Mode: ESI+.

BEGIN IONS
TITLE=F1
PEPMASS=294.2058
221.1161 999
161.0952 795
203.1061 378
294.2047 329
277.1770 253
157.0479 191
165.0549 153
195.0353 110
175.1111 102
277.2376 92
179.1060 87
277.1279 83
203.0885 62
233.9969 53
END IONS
Composition C17H28NO3+; not identified further. This scan alone may not settle the call. RT 1.0 min.
Annotated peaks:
- m/z 161.0952 C11H13O+ (loss of C6H15NO2)
- m/z 165.0549 C9H9O3+ (loss of C8H19N)
- m/z 175.1111 C12H15O+ (loss of C5H13NO2)
- m/z 179.1060 C11H15O2+ (loss of C6H13NO)
- m/z 221.1161 C13H17O3+ (loss of C4H11N)
- m/z 294.2047 precursor

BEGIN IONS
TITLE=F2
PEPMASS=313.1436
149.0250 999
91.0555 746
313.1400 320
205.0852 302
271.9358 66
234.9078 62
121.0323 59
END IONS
Ion formula probably C19H21O4+. This scan alone may not settle the call. RT 1.0 min.

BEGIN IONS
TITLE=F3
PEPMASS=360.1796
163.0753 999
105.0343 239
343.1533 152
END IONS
Tentatively Di(propylene glycol) dibenzoate, CC(COCC(C)OC(=O)c1ccccc1)OC(=O)c1ccccc1 or a related isomer (C20H22O5, [M+NH4]+). RT 1.0 min.
Annotated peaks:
- m/z 105.0343 C7H5O+
- m/z 163.0753 C10H11O2+ (loss of C10H15NO3)
- m/z 343.1533 C20H23O5+ (loss of NH3)
Chance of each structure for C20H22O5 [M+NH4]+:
- Di(propylene glycol) dibenzoate, CC(COCC(C)OC(=O)c1ccccc1)OC(=O)c1ccccc1 (0.40)
- 3-(3-benzoyloxypropoxy)propyl benzoate, O=C(OCCCOCCCOC(=O)c1ccccc1)c1ccccc1 (0.08)
- 2-(2-benzoyloxypropoxy)propyl benzoate, CC(COC(=O)c1ccccc1)OCC(C)OC(=O)c1ccccc1 (0.04)
- 2-(1-benzoyloxypropan-2-yloxy)propyl benzoate, CC(COC(=O)c1ccccc1)OC(C)COC(=O)c1ccccc1 (0.03)
- something else (0.45)

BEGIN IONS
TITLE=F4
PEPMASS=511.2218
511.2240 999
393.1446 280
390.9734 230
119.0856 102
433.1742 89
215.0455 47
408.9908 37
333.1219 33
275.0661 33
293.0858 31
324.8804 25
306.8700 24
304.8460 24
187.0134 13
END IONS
Losses from the precursor: C6H6 to 433.1742. Low-mass fragments fit 119.0856 C9H11+. RT 1.0 min.

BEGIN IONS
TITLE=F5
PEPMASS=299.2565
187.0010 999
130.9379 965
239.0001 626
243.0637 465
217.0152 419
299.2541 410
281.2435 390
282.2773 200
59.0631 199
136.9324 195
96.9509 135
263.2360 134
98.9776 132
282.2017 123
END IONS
Ion formula probably C18H35O3+. Some main peaks are unassigned, so the spectrum may be mixed. RT 1.0 min.

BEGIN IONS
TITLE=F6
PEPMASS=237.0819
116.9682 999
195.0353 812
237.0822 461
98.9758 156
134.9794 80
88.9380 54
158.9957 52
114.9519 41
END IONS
Likely calcium adduct ion: CaC8H21O3S+. RT 1.1 min.

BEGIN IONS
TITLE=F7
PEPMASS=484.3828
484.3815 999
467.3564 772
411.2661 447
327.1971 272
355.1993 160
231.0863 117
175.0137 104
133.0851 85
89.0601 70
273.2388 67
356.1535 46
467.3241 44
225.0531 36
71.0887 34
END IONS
Ion formula probably C24H54NO8+. RT 1.1 min.

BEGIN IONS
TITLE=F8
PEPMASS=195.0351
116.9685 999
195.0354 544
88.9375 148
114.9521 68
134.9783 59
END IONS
Likely inorganic or metal-containing ion. RT 1.2 min.

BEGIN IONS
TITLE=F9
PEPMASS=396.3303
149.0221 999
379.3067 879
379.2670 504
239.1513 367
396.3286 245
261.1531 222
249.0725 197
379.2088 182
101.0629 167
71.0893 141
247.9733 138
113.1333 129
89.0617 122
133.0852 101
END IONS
Losses from the precursor: NH3 to 379.3067. Low-mass fragments fit 113.1333 C8H17+. RT 1.2 min.

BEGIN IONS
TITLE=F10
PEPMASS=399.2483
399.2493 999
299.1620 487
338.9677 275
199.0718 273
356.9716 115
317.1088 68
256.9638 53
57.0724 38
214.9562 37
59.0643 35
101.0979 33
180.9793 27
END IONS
Likely Tri(butoxyethyl)phosphate, CCCCOCCOP(=O)(OCCOCCCC)OCCOCCCC or a close isomer (C18H39O7P, [M+H]+). RT 1.2 min.
Annotated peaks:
- m/z 199.0718 C6H16O5P+
- m/z 299.1620 C12H28O6P+ (loss of C6H12O)
- m/z 399.2493 precursor
Chance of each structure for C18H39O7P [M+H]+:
- Tri(butoxyethyl)phosphate, CCCCOCCOP(=O)(OCCOCCCC)OCCOCCCC (0.39)
- something else (0.61)

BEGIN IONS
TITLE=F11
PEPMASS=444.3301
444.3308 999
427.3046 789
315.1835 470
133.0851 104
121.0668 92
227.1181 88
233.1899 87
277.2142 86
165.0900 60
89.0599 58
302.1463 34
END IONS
[M+NH4]+ of C24H42O6, probably CC(C)(C)CC(C)(C)c1ccc(OCCOCCOCCOCCOCCO)cc1. This scan alone may not settle the call. RT 1.2 min.
Annotated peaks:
- m/z 165.0900 C10H13O2+
- m/z 233.1899 C16H25O+ (piece *CCOc1ccc(C(C)(C)CC(C)(C)C)cc1)
- m/z 427.3046 C24H43O6+ (loss of NH3)
- m/z 444.3308 precursor
Chance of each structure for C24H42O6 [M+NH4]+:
- CC(C)(C)CC(C)(C)c1ccc(OCCOCCOCCOCCOCCO)cc1 (0.71)
- something else (0.29)

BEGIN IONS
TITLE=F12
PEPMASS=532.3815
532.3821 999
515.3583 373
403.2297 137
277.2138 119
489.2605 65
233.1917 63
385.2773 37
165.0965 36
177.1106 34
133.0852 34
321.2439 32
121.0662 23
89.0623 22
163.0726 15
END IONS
[M+NH4]+ of C28H50O8; best candidate, uncertain: CC(C)(C)CC(C)(C)c1ccc(OCCOCCOCCOCCOCCOCCOCCO)cc1. Likely class: Benzene and substituted derivatives. This scan alone may not settle the call. RT 1.2 min.
Annotated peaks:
- m/z 403.2297 C20H35O8+ (loss of C8H19N)
- m/z 515.3583 C28H51O8+ (loss of NH3)
- m/z 532.3821 precursor
Chance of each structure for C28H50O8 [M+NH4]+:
- CC(C)(C)CC(C)(C)c1ccc(OCCOCCOCCOCCOCCOCCOCCO)cc1 (0.67)
- CCCCCC(C)(C)c1ccc(OCCOCCOCCOCCOCCOCCOCCO)cc1 (0.03)
- something else (0.30)

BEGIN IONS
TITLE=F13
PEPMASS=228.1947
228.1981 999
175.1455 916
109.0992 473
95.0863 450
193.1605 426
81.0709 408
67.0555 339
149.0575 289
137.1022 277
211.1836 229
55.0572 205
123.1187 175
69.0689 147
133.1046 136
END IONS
Low-mass fragments fit 95.0863 C7H11+, 69.0689 C5H9+. RT 1.3 min.

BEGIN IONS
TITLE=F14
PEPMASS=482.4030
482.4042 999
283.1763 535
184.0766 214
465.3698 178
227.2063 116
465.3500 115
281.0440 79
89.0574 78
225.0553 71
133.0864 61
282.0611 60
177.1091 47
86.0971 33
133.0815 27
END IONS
Low-mass fragments fit 133.0864 C6H13O3+, 86.0971 C5H12N+. RT 1.3 min.

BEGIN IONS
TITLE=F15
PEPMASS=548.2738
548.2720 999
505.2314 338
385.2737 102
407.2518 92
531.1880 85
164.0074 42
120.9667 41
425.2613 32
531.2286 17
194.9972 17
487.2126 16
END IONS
Tentatively the lipid LPE 22:6 (C27H44NO7P, [M+Na]+). RT 1.3 min.
Annotated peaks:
- m/z 164.0074 C2H8NNaO4P+
- m/z 505.2314 C25H39NaO7P+ (loss of C2H5N)
- m/z 548.2720 precursor

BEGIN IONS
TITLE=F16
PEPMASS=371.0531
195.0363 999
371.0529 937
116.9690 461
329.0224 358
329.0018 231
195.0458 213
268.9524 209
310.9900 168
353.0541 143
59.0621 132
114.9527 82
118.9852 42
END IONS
Likely metal adduct ion. This scan alone may not settle the call. RT 1.3 min.

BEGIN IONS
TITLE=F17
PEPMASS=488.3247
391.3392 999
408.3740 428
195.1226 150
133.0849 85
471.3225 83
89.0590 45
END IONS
Tentatively CCCCCCCCCCCCCCOCCOCCOCCOCCOS(=O)(=O)O or a related isomer (C22H46O8S, [M+NH4]+). RT 1.5 min.
Annotated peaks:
- m/z 89.0590 C4H9O2+
- m/z 133.0849 C6H13O3+
- m/z 195.1226 C8H19O5+
- m/z 391.3392 C22H47O5+ (loss of H3NO3S)

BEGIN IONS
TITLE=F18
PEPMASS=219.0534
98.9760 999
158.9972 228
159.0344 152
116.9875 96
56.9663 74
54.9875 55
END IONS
Likely metal adduct ion. RT 1.6 min.

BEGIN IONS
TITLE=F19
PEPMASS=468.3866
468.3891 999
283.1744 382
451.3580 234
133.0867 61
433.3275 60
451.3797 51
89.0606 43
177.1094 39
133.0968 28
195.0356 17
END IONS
Ion formula probably C24H54NO7+. This scan alone may not settle the call. RT 1.6 min.
Annotated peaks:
- m/z 283.1744 C12H27O7+ (loss of C12H27N)
- m/z 468.3891 precursor
Chance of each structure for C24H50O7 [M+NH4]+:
- Hexaethylene glycol monododecyl ether, CCCCCCCCCCCCOCCOCCOCCOCCOCCOCCO (0.33)
- something else (0.67)

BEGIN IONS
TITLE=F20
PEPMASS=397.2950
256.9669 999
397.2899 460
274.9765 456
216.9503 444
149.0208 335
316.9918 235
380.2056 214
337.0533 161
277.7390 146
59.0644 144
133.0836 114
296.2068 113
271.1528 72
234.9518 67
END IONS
Ion formula probably C23H41O5+. Another ion of the same compound would help confirm this. Some main peaks are unassigned, so the spectrum may be mixed. RT 1.6 min.

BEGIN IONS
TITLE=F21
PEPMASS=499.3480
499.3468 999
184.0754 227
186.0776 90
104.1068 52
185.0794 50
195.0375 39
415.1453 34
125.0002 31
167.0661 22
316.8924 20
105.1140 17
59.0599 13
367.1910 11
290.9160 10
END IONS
Low-mass fragments fit 105.1140 C3H13N4+, 104.1068 C5H14NO+, 59.0599 C2H7N2+. Possible markers: 104.1068 (choline). RT 1.6 min.

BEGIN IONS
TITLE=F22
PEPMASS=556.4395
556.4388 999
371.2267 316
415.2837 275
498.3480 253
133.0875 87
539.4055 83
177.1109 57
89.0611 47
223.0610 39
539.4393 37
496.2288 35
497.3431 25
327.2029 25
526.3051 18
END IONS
Ion formula probably C28H62NO9+. RT 1.6 min.

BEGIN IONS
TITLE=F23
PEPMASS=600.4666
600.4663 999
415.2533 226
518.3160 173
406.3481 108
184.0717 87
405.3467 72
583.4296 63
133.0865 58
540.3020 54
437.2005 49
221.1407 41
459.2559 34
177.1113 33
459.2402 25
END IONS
Low-mass fragments fit 133.0865 C6H13O3+. Possible markers: 133.0865 (polyethylene glycol unit). RT 1.6 min.

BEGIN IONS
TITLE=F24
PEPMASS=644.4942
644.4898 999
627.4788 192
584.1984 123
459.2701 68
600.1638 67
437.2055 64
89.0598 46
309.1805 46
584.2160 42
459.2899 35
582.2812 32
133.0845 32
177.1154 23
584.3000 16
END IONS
Ion formula probably C32H70NO11+. This scan alone may not settle the call. RT 1.6 min.

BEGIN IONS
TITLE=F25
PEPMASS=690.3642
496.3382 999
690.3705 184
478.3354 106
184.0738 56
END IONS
Formula candidates: C33H56NO14+ (score 0.09, explains 93%). RT 1.7 min.

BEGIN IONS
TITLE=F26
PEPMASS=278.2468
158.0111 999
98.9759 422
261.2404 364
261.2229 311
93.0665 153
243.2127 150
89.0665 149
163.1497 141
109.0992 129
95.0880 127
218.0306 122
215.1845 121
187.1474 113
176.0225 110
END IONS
Unassigned. RT 1.7 min.

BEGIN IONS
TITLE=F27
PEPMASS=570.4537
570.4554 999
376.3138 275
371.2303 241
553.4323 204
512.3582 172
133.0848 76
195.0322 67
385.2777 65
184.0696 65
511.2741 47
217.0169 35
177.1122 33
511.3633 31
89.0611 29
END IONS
Ion formula probably C29H64NO9+. This scan alone may not settle the call. RT 1.8 min.

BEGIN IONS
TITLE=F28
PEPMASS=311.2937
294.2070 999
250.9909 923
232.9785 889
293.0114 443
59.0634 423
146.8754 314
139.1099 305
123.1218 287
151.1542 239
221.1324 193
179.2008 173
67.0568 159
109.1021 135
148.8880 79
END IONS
Composition C20H39O2+; not identified further. This scan alone may not settle the call. Some main peaks are unassigned, so the spectrum may be mixed. RT 1.9 min.

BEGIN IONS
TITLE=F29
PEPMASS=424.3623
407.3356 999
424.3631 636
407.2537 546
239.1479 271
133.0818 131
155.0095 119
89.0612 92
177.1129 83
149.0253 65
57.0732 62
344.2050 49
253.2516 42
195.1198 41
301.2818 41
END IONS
Likely Laureth-5, CCCCCCCCCCCCOCCOCCOCCOCCOCCO or a close isomer (C22H46O6, [M+NH4]+). Likely class: Organooxygen compounds. This scan alone may not settle the call. RT 1.9 min.
Annotated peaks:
- m/z 239.1479 C10H23O6+ (loss of C12H27N)
- m/z 407.3356 C22H47O6+ (loss of NH3)
- m/z 424.3631 precursor
Chance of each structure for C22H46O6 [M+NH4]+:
- Laureth-5, CCCCCCCCCCCCOCCOCCOCCOCCOCCO (0.72)
- CCCCCCCCCCC(C)OCCOCCOCCOCCOCCO (0.04)
- something else (0.24)

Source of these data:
Sample origin: Mus musculus
Sample: genotype: db/m control; material: Retina; health: control; method: positive ion mode
Dataset: Metabolomics Workbench ST000667 - GNPS - Diabetic Microvascular Plasma/Tissue Comparison
